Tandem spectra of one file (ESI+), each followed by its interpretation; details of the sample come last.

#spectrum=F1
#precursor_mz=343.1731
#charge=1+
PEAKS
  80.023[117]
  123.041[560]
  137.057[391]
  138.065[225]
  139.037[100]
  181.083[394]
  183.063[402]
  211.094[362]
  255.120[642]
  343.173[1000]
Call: C15H28NaO7+; most likely C15H28O7 as [M+Na]+. No structure assigned. Confidence 0.85. Elutes at 3.4 min.

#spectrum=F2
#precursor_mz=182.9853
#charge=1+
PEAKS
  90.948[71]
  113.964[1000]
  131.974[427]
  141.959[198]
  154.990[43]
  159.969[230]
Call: Likely inorganic or metal-containing ion. Confidence 0.80. Elutes at 3.4 min.

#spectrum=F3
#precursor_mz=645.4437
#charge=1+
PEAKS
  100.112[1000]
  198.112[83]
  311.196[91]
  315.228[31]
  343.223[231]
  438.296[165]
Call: Small ions: 100.112 C6H14N+. Ranked ion formulas (unconfirmed): C32H61N4O9+ 0.10. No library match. Elutes at 3.9 min.

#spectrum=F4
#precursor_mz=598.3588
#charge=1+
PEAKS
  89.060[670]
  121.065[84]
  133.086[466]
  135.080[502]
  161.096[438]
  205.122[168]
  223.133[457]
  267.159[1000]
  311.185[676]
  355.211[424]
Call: Fragment formulas: 311.185 C17H27O5+, 267.159 C15H23O4+, 135.080 C9H11O+, 89.060 C4H9O2+. [M+NH4]+ of C31H48O10; a weak lead is CC(C)(c1ccc(OCCOCCOCCOCCO)cc1)c1ccc(OCCOCCOCCOCCO)cc1 or something close to it. Confidence 0.51. Elutes at 4.0 min.
Possible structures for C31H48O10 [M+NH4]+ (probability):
  CC(C)(c1ccc(OCCOCCOCCOCCO)cc1)c1ccc(OCCOCCOCCOCCO)cc1 (37%)
  CCC(c1ccc(OCCOCCOCCOCCO)cc1)c1ccc(OCCOCCOCCOCCO)cc1 (7%)
  CC(C)(c1ccc(OCCOCCOCCO)cc1)c1ccc(OCCOCCOCCOCCO)c(CCO)c1 (3%)
  none of these (53%)

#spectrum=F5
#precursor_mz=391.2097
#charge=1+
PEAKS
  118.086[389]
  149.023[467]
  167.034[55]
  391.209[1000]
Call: Best ion formula, uncertain: C20H32NaO6+. Confidence 0.69. Elutes at 4.0 min.

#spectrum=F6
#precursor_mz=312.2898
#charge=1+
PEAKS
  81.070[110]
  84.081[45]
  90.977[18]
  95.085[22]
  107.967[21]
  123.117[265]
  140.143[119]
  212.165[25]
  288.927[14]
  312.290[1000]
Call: Main product ions: 140.143 C9H18N+, 123.117 C9H15+, 84.081 C5H10N+, 81.070 C6H9+. Tentatively (2,2,6,6-tetramethylpiperidin-4-yl) decanoate, CCCCCCCCCC(=O)OC1CC(C)(C)NC(C)(C)C1 (C19H37NO2, [M+H]+). Confidence 0.62. Elutes at 4.4 min.
Possible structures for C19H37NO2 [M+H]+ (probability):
  (2,2,6,6-tetramethylpiperidin-4-yl) decanoate, CCCCCCCCCC(=O)OC1CC(C)(C)NC(C)(C)C1 (62%)
  none of these (38%)

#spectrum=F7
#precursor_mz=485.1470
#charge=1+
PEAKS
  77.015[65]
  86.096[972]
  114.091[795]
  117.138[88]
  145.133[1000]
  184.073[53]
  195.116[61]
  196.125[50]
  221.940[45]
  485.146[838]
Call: Small ions: 145.133 C7H17N2O+, 117.138 C6H17N2+, 114.091 C6H12NO+, 86.096 C5H12N+. No confident formula. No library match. Elutes at 4.5 min.

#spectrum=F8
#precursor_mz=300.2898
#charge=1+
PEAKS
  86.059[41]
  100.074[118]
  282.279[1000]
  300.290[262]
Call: Losses from the precursor: H2O to 282.279. A weak lead: SPB 18:1;O2, C18H37NO2, [M+H]+. Confidence 0.59. Elutes at 4.6 min.

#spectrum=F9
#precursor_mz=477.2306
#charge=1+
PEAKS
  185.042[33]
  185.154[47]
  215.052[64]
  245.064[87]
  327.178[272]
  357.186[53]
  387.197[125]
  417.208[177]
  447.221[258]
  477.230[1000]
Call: Losses from the precursor: CH2O to 447.221, C2H4O2 to 417.208. Best ion formula, uncertain: C20H38NaO11+. Confidence 0.66. Elutes at 5.3 min.

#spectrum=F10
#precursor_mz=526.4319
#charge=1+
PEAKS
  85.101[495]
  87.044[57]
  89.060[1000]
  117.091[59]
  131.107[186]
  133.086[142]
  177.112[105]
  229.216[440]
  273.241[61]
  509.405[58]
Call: C27H60NO8+; most likely C27H56O8 as [M+NH4]+. No structure assigned. Class: Organooxygen compounds. This scan alone may not settle the call. Confidence 0.85. Elutes at 5.9 min.
Possible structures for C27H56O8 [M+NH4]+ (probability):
  CCCCCCCCCCOCCOCCOCCOCCOCCOCCOCCOC(C)C (10%)
  none of these (90%)

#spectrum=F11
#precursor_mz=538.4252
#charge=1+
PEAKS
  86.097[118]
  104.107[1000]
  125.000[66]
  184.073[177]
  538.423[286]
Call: Peaks explained: 184.073 C5H15NO4P+, 104.107 C5H14NO+. C28H61NO6P+; most likely C28H60NO6P as [M+H]+. No structure assigned. Confidence 0.88. Elutes at 6.0 min.

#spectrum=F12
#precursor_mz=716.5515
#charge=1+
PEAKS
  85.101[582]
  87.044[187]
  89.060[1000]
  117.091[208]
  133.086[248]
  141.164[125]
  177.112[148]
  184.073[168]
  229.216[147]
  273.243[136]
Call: [M+NH4]+ of C36H74O12; a weak lead is CCCCCCCCCCCCCCOCCOCCOCCOCCOCCOCCOCCOCCOCCOCCOCCO or something close to it. Confidence 0.52. Elutes at 6.0 min.
Possible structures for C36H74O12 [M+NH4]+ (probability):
  CCCCCCCCCCCCCCOCCOCCOCCOCCOCCOCCOCCOCCOCCOCCOCCO (37%)
  none of these (63%)

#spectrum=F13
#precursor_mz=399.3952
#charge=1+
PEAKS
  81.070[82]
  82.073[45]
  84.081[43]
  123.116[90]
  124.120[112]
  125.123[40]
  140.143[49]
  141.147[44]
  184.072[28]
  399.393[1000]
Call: Small ions: 140.143 C9H18N+, 123.116 C9H15+, 84.081 C5H10N+, 81.070 C6H9+. Possible markers: 84.081 (lysine or pipecolate immonium). No confident formula. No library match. Elutes at 6.3 min.

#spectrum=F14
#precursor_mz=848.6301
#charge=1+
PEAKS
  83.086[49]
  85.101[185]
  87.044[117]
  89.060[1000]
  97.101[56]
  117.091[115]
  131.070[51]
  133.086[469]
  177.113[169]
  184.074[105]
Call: Fragment formulas: 133.086 C6H13O3+, 89.060 C4H9O2+, 85.101 C6H13+. C42H90NO15+; most likely C42H86O15 as [M+NH4]+. No structure assigned. Class: Organooxygen compounds. Confidence 0.79. Elutes at 6.5 min.
Possible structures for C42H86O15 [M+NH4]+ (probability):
  CCCCCCCCCCCCCCOCCOCCOCCOCCOCCOCCOCCOCCOCCOCCOCCOCCOCCOCCO (47%)
  none of these (53%)

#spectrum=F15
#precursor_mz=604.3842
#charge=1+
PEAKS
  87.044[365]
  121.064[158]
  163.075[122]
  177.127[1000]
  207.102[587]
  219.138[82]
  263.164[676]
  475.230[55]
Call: Peaks explained: 263.164 C16H23O3+, 177.127 C12H17O+. Likely Cc1cc(CCC(=O)OCCOCCOCCOC(=O)CCc2cc(C)c(O)c(C(C)(C)C)c2)cc(C(C)(C)C)c1O (C34H50O8, [M+NH4]+). Confidence 0.84. Elutes at 12.3 min.
Possible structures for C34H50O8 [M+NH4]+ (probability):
  Cc1cc(CCC(=O)OCCOCCOCCOC(=O)CCc2cc(C)c(O)c(C(C)(C)C)c2)cc(C(C)(C)C)c1O (84%)
  none of these (16%)

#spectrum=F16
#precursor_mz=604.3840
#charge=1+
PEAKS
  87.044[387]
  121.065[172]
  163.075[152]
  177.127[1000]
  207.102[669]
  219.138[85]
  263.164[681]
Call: Likely Cc1cc(CCC(=O)OCCOCCOCCOC(=O)CCc2cc(C)c(O)c(C(C)(C)C)c2)cc(C(C)(C)C)c1O (C34H50O8, [M+NH4]+). Confidence 0.84. Elutes at 12.9 min.
Possible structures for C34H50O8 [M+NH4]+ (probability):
  Cc1cc(CCC(=O)OCCOCCOCCOC(=O)CCc2cc(C)c(O)c(C(C)(C)C)c2)cc(C(C)(C)C)c1O (84%)
  none of these (16%)

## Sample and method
Species: Tunicata
Acquired on: Q Exactive
Preparation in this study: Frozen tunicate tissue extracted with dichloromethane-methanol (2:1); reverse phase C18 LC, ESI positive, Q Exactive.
Material: tunicate tissue
Strain: Didemnum sp - Black and cream patch
Extract: dichloromethane-methanol (2:1)
Method: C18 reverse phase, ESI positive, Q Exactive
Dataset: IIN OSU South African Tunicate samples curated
